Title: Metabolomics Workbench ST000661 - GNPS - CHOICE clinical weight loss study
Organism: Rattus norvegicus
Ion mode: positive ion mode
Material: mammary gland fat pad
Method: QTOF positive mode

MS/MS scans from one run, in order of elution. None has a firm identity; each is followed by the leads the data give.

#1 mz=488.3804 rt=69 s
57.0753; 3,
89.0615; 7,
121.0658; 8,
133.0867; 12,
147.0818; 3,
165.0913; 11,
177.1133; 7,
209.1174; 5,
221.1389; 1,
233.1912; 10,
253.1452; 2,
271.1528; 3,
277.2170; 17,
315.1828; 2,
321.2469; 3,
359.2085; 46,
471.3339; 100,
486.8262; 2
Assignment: Low-mass fragments fit 133.0867 C6H13O3+, 121.0658 C8H9O+.

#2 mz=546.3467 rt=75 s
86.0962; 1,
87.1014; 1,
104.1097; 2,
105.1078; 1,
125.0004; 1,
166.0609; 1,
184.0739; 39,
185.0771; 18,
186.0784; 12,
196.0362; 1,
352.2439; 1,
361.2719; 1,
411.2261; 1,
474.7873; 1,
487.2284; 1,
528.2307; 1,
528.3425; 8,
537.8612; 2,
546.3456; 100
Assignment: Tentatively the lipid LPC 20:4 (C28H50NO7P, [M+H]+). The selected precursor is its M+2 isotope peak.

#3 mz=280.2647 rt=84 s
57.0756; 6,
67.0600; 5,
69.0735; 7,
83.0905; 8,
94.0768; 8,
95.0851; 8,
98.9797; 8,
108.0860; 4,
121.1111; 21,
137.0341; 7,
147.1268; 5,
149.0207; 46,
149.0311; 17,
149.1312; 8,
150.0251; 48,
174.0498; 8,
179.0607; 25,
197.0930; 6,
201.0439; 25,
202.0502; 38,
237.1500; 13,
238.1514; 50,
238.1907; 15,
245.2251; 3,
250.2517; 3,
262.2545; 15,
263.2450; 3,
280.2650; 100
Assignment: Best ion formula, uncertain: C18H34NO+.

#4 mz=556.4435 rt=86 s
89.0613; 6,
133.0891; 15,
173.1526; 3,
196.1296; 14,
214.1434; 100 C11H20NO3+,
268.1759; 4 C11H26NO6+,
275.2012; 49 C18H27O2+,
282.2791; 80 C18H36NO+,
343.3298; 12,
362.2736; 3,
362.3219; 3,
371.2300; 10 C16H35O9+,
415.2819; 14,
496.2429; 6,
521.2908; 6,
539.4100; 60,
539.4335; 3
Assignment: Best ion formula, uncertain: C28H62NO9+.

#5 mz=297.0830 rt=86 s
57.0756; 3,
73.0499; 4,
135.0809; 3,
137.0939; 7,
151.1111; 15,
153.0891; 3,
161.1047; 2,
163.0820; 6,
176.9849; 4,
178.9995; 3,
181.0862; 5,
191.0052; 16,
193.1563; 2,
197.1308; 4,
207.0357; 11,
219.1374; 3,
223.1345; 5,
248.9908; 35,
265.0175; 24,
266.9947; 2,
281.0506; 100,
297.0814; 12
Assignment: Reads as siloxane background ion.

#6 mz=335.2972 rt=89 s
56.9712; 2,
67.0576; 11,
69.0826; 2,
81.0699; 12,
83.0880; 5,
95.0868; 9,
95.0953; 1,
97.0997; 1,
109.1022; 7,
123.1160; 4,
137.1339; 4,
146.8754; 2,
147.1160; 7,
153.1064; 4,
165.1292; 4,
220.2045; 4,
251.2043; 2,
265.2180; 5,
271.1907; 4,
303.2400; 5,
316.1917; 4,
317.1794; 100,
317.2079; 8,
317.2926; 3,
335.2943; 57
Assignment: Best ion formula, uncertain: C22H39O2+. This scan alone may not settle the call.

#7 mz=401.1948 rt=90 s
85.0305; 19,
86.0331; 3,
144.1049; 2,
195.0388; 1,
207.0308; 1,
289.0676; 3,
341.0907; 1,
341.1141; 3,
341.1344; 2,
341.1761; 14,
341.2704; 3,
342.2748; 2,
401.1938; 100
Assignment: Ion C21H30NaO6+, likely [M+Na]+ of C21H30O6; structure open.

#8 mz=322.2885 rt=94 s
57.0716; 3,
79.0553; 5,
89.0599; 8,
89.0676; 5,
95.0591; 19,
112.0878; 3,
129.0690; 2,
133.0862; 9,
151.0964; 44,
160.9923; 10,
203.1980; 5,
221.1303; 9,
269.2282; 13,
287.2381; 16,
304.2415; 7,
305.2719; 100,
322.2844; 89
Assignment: Low-mass fragments fit 89.0599 C4H9O2+, 79.0553 C6H7+.

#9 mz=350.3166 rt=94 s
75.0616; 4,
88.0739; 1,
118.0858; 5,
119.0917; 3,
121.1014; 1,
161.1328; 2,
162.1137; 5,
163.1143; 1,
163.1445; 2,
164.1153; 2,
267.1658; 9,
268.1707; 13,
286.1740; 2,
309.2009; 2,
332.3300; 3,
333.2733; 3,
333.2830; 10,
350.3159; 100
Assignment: Low-mass fragments fit 161.1328 C12H17+, 118.0858 C5H12NO2+.

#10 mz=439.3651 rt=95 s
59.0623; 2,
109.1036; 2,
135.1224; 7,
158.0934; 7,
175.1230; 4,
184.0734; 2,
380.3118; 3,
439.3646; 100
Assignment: Best ion formula, uncertain: C24H47N4O3+.

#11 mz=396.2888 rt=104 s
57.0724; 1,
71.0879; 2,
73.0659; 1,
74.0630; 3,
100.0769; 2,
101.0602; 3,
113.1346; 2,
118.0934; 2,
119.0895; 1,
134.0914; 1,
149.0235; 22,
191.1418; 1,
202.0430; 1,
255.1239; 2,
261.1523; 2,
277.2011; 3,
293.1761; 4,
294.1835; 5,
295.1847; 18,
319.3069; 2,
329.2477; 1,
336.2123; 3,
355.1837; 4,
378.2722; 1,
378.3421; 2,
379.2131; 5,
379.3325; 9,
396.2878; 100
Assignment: Low-mass fragments fit 101.0602 C5H9O2+, 100.0769 C5H10NO+.

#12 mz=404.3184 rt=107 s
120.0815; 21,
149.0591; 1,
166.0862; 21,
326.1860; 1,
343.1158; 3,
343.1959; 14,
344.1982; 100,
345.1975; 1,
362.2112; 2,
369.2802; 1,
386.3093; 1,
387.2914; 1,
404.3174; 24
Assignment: Best ion formula, uncertain: C25H42NO3+. Some main peaks are unassigned, so the spectrum may be mixed.

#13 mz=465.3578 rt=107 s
59.0608; 2,
85.1034; 4,
120.0873; 3,
137.0632; 1,
159.0804; 2 C11H11O+,
179.1799; 2 C13H23+,
181.0481; 9,
182.0863; 3,
195.0348; 6,
219.0958; 3,
223.0862; 4,
237.1150; 7,
303.1989; 2,
307.1951; 9,
321.2116; 2,
335.2251; 3,
344.1919; 3,
345.2842; 3,
363.2521; 3 C22H35O4+,
383.3317; 5 C27H43O+ (loss of CH6O4),
385.3374; 5,
391.2817; 1,
401.3432; 4 C27H45O2+ (loss of CH2O2 + H2O),
411.3263; 8 C28H43O2+ (loss of 3 H2O),
419.3534; 6 C27H47O3+ (loss of CH2O2),
429.3356; 37 C28H45O3+ (loss of 2 H2O),
447.3476; 30 C28H47O4+ (loss of H2O),
465.3573; 100 precursor
Assignment: Best ion formula, uncertain: C28H49O5+.

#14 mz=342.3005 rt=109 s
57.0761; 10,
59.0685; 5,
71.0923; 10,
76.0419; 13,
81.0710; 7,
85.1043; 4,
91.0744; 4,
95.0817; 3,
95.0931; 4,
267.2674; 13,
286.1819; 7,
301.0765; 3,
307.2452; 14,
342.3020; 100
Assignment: Best ion formula, uncertain: C20H40NO3+.

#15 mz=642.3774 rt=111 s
146.9825; 1,
184.0731; 1,
301.0410; 1,
389.2734; 1,
425.2539; 1,
443.2615; 1,
448.3387; 1,
453.3069; 1,
459.3102; 21,
480.3410; 1,
522.2343; 1,
539.2092; 3,
544.3157; 1,
581.2397; 1,
582.2315; 1,
583.3029; 29 C28H49NaO9P+ (loss of C3H9N),
599.2993; 1,
624.3265; 2,
624.3899; 1,
624.4286; 1,
642.3749; 100 precursor
Assignment: Best ion formula, uncertain: C31H58NNaO9P+.

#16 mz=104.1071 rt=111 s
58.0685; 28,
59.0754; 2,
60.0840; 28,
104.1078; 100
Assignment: The ion is C5H14NO+. This scan alone may not settle the call.

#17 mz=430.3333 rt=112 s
95.0855; 1,
103.0585; 1,
109.0996; 1,
116.9667; 1,
118.0631; 2,
120.0811; 57 C8H10N+,
121.1024; 1,
131.0463; 2,
135.1180; 1,
149.0595; 4 C9H9O2+,
166.0862; 65 C9H12NO2+,
245.1383; 2,
247.2387; 2,
265.2558; 2,
328.2233; 2,
329.2168; 11,
343.1906; 2,
371.0447; 1,
372.0480; 1,
372.0657; 2,
372.0759; 2,
384.3300; 2,
389.3396; 1,
412.3183; 7,
412.3405; 1,
430.3324; 100 precursor
Assignment: Ion C27H44NO3+, likely [M+H]+ of C27H43NO3; structure open. This scan alone may not settle the call.

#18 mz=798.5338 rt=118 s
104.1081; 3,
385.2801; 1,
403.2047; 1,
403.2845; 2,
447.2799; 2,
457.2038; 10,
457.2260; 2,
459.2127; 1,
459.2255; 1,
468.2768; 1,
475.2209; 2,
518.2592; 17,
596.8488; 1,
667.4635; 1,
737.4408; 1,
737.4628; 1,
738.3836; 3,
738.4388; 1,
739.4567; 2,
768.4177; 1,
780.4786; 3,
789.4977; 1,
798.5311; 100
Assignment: Neutral losses: C3H9N to 739.4567. Low-mass fragments fit 104.1081 C5H14NO+.

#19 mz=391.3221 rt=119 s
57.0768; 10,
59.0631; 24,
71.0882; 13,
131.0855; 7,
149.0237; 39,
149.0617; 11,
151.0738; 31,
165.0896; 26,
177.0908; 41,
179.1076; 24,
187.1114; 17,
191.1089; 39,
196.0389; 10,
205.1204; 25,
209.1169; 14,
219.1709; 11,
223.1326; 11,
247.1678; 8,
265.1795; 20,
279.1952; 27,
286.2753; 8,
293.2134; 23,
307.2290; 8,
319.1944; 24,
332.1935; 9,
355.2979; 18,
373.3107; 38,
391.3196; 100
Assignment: Best ion formula, uncertain: C25H43O3+.
